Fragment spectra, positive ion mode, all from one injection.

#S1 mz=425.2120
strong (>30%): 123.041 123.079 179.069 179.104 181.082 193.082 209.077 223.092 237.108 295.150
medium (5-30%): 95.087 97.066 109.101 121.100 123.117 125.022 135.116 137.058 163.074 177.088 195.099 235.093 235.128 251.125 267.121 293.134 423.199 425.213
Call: Ion C20H34NaO8+, likely [M+Na]+ of C20H34O8; structure open. Retention time: 583 s.

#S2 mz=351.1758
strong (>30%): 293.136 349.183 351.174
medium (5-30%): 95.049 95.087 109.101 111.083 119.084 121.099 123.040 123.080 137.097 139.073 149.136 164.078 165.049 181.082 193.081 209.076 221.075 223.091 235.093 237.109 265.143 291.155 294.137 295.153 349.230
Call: Tentative composition C17H28NaO6+. A better scan would help confirm this. Retention time: 584 s.

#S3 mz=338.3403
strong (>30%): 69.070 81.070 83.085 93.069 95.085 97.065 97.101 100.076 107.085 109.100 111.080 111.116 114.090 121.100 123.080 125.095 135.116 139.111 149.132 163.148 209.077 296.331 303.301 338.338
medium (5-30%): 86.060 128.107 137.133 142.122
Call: Fragment formulas: 135.116 C10H15+, 97.101 C7H13+, 83.085 C6H11+. Ion C22H44NO+, likely [M+H]+ of C22H43NO; structure open. Retention time: 578 s.

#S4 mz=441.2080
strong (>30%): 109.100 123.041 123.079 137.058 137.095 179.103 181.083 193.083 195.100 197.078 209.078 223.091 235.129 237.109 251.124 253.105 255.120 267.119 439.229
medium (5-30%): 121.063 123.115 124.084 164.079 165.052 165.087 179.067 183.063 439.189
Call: Tentative composition C20H34NaO9+. A better scan would help confirm this. Retention time: 607 s.

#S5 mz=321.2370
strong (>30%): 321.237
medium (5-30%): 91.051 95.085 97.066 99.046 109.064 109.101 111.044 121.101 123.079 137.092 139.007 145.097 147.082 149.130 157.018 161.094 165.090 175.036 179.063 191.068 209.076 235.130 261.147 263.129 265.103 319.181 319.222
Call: Composition C18H34NaO3+; not identified further. Class: Fatty Acyls. Another ion of the same compound would help confirm this. Retention time: 465 s.

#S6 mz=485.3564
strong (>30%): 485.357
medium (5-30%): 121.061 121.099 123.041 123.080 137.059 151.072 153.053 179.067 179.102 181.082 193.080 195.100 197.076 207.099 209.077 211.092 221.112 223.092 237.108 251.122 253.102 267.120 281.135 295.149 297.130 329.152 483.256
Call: Tentative composition C31H49O4+. A better scan would help confirm this. Some main peaks are unassigned, so the spectrum may be mixed. Retention time: 520 s.

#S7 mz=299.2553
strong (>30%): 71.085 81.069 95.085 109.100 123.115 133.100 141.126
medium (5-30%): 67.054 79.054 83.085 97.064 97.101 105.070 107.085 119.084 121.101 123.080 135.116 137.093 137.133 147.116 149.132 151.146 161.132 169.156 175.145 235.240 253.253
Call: Main product ions: 141.126 C9H17O+, 133.100 C10H13+, 123.115 C9H15+, 109.100 C8H13+, 95.085 C7H11+, 81.069 C6H9+. [M+H]+ of C18H34O3; best candidate, uncertain: 10-Oxooctadecanoic acid, CCCCCCCCC(=O)CCCCCCCCC(=O)O. Retention time: 465 s.
Ranked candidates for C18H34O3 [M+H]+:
10-Oxooctadecanoic acid, CCCCCCCCC(=O)CCCCCCCCC(=O)O 0.65
none of these 0.35

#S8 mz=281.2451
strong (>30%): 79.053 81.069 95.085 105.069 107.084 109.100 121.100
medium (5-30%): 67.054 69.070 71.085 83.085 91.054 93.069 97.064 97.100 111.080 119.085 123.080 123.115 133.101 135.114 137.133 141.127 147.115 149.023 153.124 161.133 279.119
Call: Peaks explained: 95.085 C7H11+, 81.069 C6H9+. A weak lead: FA 18:1;O, C18H34O3, [M+H-H2O]+. Retention time: 466 s.

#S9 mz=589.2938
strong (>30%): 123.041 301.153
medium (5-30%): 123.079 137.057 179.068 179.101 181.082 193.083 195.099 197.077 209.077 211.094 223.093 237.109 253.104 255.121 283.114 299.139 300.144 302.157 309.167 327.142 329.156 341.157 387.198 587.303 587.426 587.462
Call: Tentative composition C33H41N4O6+. A better scan would help confirm this. Retention time: 568 s.
Ranked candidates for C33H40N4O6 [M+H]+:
CCC1=C(C)C(=Cc2[nH]c(Cc3[nH]c(C=C4NC(=O)C(CC)=C4C)c(C)c3CCC(=O)O)c(CCC(=O)O)c2C)NC1=O 0.16
CCC1=C(C)C(=Cc2[nH]c(Cc3[nH]c(C=C4NC(=O)C(C)=C4CC)c(C)c3CCC(=O)O)c(CCC(=O)O)c2C)NC1=O 0.12
CCC1=C(C)C(=O)N=C1Cc1[nH]c(Cc2[nH]c(CC3=NC(=O)C(C)=C3CC)c(C)c2CCC(=O)O)c(CCC(=O)O)c1C 0.04
none of these 0.68

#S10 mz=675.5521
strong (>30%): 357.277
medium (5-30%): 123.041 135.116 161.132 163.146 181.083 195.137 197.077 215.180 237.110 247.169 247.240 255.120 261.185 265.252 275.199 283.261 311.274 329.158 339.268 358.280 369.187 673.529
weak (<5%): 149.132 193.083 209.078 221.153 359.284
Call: Fragments: 357.277 C24H37O2+, 339.268 C24H35O+, 283.261 C18H35O2+. Ion C42H75O6+, likely [M+H]+ of C42H74O6; structure open. Retention time: 610 s.
Ranked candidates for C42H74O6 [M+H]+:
CCCCCCC(O)CCCCCCCCCCC(=O)OC1CCC2(C)C(CCC3C2CC(O)C2(C)C(C(C)CCC(=O)O)CCC32)C1 (in silico) 0.08
CCCCCCC(O)CCCCCCCCCCC(=O)OC1CCC2(C)C(C1)CC(O)C1C2CCC2(C)C(C(C)CCC(=O)O)CCC12 (in silico) 0.06
none of these 0.86

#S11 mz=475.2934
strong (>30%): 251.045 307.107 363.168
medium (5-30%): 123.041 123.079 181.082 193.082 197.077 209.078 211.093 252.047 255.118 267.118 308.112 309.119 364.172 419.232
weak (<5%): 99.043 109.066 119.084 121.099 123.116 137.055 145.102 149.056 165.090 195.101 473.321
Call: Peaks explained: 419.232 C24H36O4P+, 363.168 C20H28O4P+, 307.107 C16H20O4P+, 255.118 C20H15+, 251.045 C12H12O4P+, 109.066 C7H9O+. [M+H]+ of C28H43O4P; best candidate, uncertain: bis(2,4-ditert-butylphenyl) hydrogen phosphate, CC(C)(C)c1ccc(OP(=O)(O)Oc2ccc(C(C)(C)C)cc2C(C)(C)C)c(C(C)(C)C)c1. Retention time: 502 s.
Ranked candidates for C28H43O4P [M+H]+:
bis(2,4-ditert-butylphenyl) hydrogen phosphate, CC(C)(C)c1ccc(OP(=O)(O)Oc2ccc(C(C)(C)C)cc2C(C)(C)C)c(C(C)(C)C)c1 0.68
none of these 0.32

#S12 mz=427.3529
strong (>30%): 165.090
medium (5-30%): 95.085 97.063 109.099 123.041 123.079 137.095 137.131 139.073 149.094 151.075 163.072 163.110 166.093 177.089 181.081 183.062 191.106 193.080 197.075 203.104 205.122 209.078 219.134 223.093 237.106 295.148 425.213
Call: Main product ions: 205.122 C13H17O2+, 191.106 C12H15O2+, 165.090 C10H13O2+. Tentative composition C29H47O2+. Retention time: 518 s.
Ranked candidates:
CC(C)=CCCC(C)=CCCC(C)CCCC1(C)CCc2c(C)c(O)c(C)c(C)c2O1 as [M+H]+ 0.20
Cc1c(C)c2c(c(C=O)c1O)CCC(C)(CCCC(C)CCCC(C)CCCC(C)C)O2 as [M+H-H2O]+ 0.11
none of these 0.69

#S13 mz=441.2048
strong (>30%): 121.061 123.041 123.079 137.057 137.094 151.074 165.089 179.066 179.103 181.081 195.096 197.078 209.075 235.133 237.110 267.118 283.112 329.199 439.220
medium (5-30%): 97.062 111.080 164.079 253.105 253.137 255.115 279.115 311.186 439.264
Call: Tentative composition C20H34NaO9+. A better scan would help confirm this. Retention time: 479 s.

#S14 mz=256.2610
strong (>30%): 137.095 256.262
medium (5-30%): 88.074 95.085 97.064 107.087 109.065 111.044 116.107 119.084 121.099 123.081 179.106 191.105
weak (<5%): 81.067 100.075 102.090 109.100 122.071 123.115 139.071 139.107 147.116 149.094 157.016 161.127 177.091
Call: Tentative composition C16H34NO+. A better scan would help confirm this. Retention time: 494 s.

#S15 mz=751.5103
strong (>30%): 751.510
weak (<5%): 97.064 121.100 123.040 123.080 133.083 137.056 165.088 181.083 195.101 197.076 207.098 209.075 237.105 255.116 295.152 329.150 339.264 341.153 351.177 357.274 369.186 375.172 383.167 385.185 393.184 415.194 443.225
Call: Tentative composition C37H76NaO13+. Another ion of the same compound would help confirm this. Retention time: 460 s.

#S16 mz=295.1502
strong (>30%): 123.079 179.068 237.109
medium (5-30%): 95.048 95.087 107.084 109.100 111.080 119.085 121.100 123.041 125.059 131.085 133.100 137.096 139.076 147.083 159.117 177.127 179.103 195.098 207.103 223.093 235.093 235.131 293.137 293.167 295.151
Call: Tentative composition C14H24NaO5+. A better scan would help confirm this. Retention time: 605 s.

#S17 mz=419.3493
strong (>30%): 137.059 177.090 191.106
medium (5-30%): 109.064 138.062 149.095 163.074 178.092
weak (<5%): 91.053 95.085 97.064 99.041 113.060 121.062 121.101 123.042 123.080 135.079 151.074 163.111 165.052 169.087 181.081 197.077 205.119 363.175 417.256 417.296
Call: Main product ions: 191.106 C12H15O2+, 177.090 C11H13O2+, 137.059 C8H9O2+. Tentatively Cc1cc(O)cc2c1OC(C)(CCCC(C)CCCC(C)CCCC(C)CO)CC2 or a related isomer (C27H46O3, [M+H]+). Retention time: 533 s.
Ranked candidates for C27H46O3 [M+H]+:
Cc1cc(O)cc2c1OC(C)(CCCC(C)CCCC(C)CCCC(C)CO)CC2 0.43
none of these 0.57

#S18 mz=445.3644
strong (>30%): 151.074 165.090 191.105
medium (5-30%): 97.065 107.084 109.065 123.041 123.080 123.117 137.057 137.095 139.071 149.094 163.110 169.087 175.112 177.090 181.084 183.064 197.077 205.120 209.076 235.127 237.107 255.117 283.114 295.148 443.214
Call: Tentative composition C29H49O3+. A better scan would help confirm this. Retention time: 528 s.

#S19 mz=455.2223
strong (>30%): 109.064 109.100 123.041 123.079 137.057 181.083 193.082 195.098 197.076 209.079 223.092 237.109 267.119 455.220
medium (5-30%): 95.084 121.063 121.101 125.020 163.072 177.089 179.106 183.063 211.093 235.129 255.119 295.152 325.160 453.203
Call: Tentative composition C21H36NaO9+. A better scan would help confirm this. Retention time: 612 s.

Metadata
Organism or sample type: Homo sapiens
Instrument: maXis
Preparation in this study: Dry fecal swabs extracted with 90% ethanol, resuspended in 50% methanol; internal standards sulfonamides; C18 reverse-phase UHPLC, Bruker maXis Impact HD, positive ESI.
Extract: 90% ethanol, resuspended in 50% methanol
Material: feces (swab extract)
Method: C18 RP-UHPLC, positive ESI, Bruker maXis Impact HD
Title: feeding study
